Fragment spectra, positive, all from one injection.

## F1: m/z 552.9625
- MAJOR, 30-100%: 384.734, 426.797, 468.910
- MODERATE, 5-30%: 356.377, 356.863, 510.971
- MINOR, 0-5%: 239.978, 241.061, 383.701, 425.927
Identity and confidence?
Reads as inorganic or metal-containing ion. Eluted at 45.4 min.

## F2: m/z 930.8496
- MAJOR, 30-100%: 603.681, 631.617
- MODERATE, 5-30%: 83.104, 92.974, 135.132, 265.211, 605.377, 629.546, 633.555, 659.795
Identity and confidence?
Ion formula probably C59H112NO6+. Eluted at 45.4 min.

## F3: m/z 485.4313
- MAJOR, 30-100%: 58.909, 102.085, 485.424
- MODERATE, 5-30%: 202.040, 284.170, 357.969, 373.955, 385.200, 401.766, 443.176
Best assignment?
Ion formula probably C28H57N2O4+. Another ion of the same compound would help confirm this. Some main peaks are unassigned, so the spectrum may be mixed. Eluted at 45.4 min.

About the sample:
Sample origin: Homo sapiens
Mass spectrometer: Orbitrap Eclipse
Preparation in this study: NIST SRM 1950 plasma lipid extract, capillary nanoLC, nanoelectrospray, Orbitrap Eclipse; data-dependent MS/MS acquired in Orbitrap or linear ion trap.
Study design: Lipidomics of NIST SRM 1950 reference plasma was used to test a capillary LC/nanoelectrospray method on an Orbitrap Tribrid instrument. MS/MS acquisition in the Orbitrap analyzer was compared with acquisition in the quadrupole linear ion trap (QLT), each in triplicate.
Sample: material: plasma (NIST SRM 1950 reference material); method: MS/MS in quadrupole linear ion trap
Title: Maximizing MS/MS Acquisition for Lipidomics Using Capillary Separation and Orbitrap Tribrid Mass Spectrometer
